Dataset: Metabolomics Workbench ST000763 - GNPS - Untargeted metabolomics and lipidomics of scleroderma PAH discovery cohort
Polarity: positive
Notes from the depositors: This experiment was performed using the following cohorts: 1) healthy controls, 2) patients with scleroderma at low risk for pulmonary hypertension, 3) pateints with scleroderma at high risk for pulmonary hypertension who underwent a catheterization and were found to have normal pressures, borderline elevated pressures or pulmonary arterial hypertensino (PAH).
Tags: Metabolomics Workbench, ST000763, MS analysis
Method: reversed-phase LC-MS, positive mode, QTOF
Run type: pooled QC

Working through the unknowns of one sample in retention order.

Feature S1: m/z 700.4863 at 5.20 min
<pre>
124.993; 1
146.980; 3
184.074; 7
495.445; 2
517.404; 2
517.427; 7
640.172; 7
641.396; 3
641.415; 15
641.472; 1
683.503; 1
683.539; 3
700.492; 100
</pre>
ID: Tentatively the lipid PC 28:0 (C36H72NO8P, [M+Na]+). Confidence 0.61.
Fragment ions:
495.445 C34H57NO+•
517.427 C33H57O4+ (loss of C3H15NNaO4P)
641.415 C33H63NaO8P+ (loss of C3H9N)
700.492 C36H72NNaO8P+ precursor

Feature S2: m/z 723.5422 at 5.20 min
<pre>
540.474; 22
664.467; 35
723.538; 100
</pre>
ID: Tentatively the lipid SM 34:2;O2 (C39H77N2O6P, [M+Na]+). Confidence 0.55.
Fragment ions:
540.474 C34H63NNaO2+ (loss of C5H14NO4P)
664.467 C36H68NNaO6P+ (loss of C3H9N)
723.538 C39H77N2NaO6P+ precursor

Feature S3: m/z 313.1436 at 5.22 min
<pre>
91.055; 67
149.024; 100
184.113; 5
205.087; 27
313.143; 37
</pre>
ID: [M+H]+ of C19H20O4; probably Benzyl butyl phthalate, CCCCOC(=O)c1ccccc1C(=O)OCc1ccccc1 or a near isomer. Class: Benzene and substituted derivatives. Confidence 0.81.
Ranked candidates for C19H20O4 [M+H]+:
Benzyl butyl phthalate, CCCCOC(=O)c1ccccc1C(=O)OCc1ccccc1 (0.45)
none of these (0.55)
Fragment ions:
91.055 C7H7+
149.024 C8H5O3+ (loss of C11H16O)
205.087 C12H13O3+ (loss of C7H8O)
313.143 C19H21O4+ precursor

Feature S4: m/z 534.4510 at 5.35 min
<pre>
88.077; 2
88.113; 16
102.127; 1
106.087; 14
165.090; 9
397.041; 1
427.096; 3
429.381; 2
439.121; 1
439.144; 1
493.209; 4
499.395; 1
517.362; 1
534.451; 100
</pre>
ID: Low-mass fragments fit 106.087 C4H12NO2+, 88.113 C5H14N+.

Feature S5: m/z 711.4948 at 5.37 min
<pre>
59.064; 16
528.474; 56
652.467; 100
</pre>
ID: Ion formula probably C42H67N2O7+. This ion alone may not settle the call. Confidence 0.83.
Fragment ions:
652.467 C41H64O6+•

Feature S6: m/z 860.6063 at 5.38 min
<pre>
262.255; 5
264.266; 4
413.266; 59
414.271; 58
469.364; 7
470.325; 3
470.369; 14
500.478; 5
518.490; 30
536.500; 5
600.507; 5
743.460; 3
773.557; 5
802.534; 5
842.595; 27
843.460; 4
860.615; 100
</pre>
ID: Composition C46H86NO13+; not identified further. A better scan would help confirm this.

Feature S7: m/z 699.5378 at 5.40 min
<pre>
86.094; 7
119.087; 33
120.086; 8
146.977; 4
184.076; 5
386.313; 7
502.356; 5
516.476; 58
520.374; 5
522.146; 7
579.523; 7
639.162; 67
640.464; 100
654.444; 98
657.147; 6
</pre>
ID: Ion formula probably C37H77N2NaO6P+. A better scan would help confirm this.

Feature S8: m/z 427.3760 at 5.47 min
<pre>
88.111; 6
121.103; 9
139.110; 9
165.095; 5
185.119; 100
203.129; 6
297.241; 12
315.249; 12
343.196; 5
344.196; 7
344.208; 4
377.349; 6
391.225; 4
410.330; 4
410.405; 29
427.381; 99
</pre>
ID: Composition C26H51O4+; not identified further. A better scan would help confirm this.

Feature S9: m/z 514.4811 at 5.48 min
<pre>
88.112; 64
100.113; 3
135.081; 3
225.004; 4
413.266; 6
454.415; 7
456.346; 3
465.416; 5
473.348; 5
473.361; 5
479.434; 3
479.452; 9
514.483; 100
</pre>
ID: Low-mass fragments fit 88.112 C5H14N+. Tentative formulas, best first: C31H64NO4+ (43% of fragment height).

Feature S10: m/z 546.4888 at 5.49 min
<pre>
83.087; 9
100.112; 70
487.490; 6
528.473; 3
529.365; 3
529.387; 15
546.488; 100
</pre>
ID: Low-mass fragments fit 100.112 C6H14N+. Tentative formulas, best first: C35H64NO3+ (48% of fragment height).

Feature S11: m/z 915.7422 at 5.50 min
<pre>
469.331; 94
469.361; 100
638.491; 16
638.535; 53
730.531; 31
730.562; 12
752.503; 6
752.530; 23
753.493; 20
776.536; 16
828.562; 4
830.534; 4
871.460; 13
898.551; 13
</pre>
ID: Ion formula probably C58H100NaO6+. A better scan would help confirm this.

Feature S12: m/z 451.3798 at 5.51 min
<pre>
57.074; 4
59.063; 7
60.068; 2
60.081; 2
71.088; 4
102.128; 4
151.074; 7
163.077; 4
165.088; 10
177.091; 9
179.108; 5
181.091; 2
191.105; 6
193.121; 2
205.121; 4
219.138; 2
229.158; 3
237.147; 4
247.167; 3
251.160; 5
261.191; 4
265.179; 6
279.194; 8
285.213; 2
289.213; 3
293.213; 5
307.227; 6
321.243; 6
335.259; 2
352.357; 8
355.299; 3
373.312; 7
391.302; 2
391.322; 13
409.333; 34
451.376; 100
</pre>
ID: Ion formula probably C28H51O4+. A better scan would help confirm this. Confidence 0.67.
Fragment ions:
177.091 C11H13O2+
179.108 C11H15O2+
205.121 C13H17O2+
219.138 C14H19O2+
229.158 C16H21O+
265.179 C16H25O3+ (loss of C12H26O)
279.194 C17H27O3+ (loss of C11H24O)
293.213 C18H29O3+ (loss of C10H22O)
307.227 C19H31O3+ (loss of C9H20O)
321.243 C20H33O3+ (loss of C8H18O)
335.259 C21H35O3+ (loss of C7H16O)
355.299 C25H39O+ (loss of C3H12O3)
373.312 C25H41O2+ (loss of C3H10O2)
391.322 C25H43O3+ (loss of C3H8O)
409.333 C25H45O4+ (loss of C3H6)
451.376 C28H51O4+ precursor

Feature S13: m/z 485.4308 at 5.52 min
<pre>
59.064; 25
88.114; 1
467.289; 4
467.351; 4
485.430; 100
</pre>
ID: Composition C28H57N2O4+; not identified further. This ion alone may not settle the call.

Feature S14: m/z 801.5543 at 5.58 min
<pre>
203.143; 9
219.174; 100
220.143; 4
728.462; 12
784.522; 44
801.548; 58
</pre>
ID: [M+NH4]+ of C48H69N3O6; best candidate, uncertain: Irganox 3114, CC(C)(C)c1cc(Cn2c(=O)n(Cc3cc(C(C)(C)C)c(O)c(C(C)(C)C)c3)c(=O)n(Cc3cc(C(C)(C)C)c(O)c(C(C)(C)C)c3)c2=O)cc(C(C)(C)C)c1O. Class: Benzene and substituted derivatives. Confidence 0.66.
Ranked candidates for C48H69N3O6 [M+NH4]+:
Irganox 3114, CC(C)(C)c1cc(Cn2c(=O)n(Cc3cc(C(C)(C)C)c(O)c(C(C)(C)C)c3)c(=O)n(Cc3cc(C(C)(C)C)c(O)c(C(C)(C)C)c3)c2=O)cc(C(C)(C)C)c1O (0.66)
none of these (0.34)
Fragment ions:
203.143 C14H19O+
728.462 C44H62N3O6+ (loss of C4H11N)
784.522 C48H70N3O6+ (loss of NH3)
801.548 C48H73N4O6+ precursor

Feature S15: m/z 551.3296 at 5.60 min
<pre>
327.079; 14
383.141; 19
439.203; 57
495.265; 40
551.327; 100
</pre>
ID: [M+H]+ of C34H47O4P; best candidate, uncertain: bis(2,4-ditert-butylphenyl) phenyl phosphate, CC(C)(C)c1ccc(OP(=O)(Oc2ccccc2)Oc2ccc(C(C)(C)C)cc2C(C)(C)C)c(C(C)(C)C)c1. Class: Organic phosphoric acids and derivatives. Confidence 0.55.
Ranked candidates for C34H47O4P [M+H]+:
bis(2,4-ditert-butylphenyl) phenyl phosphate, CC(C)(C)c1ccc(OP(=O)(Oc2ccccc2)Oc2ccc(C(C)(C)C)cc2C(C)(C)C)c(C(C)(C)C)c1 (0.55)
none of these (0.45)
Fragment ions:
327.079 C18H16O4P+
383.141 C22H24O4P+ (loss of C12H24)
439.203 C26H32O4P+ (loss of C8H16)
495.265 C30H40O4P+ (loss of C4H8)
551.327 C34H48O4P+ precursor

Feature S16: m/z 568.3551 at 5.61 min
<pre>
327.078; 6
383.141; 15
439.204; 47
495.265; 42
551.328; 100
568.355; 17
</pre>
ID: C34H51NO4P+; most likely C34H47O4P as [M+NH4]+. No structure assigned. Confidence 0.90.
Ranked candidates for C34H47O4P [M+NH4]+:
bis(2,4-ditert-butylphenyl) phenyl phosphate, CC(C)(C)c1ccc(OP(=O)(Oc2ccccc2)Oc2ccc(C(C)(C)C)cc2C(C)(C)C)c(C(C)(C)C)c1 (0.22)
CC(C)(C)c1ccc(OP(=O)(Oc2ccc(C(C)(C)C)cc2)Oc2ccc(C(C)(C)C)cc2C(C)(C)C)cc1 (in silico) (0.12)
none of these (0.66)
Fragment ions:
327.078 C18H16O4P+
383.141 C22H24O4P+ (loss of C12H27N)
439.204 C26H32O4P+ (loss of C8H19N)
495.265 C30H40O4P+ (loss of C4H11N)
551.328 C34H48O4P+ (loss of NH3)
568.355 C34H51NO4P+ precursor
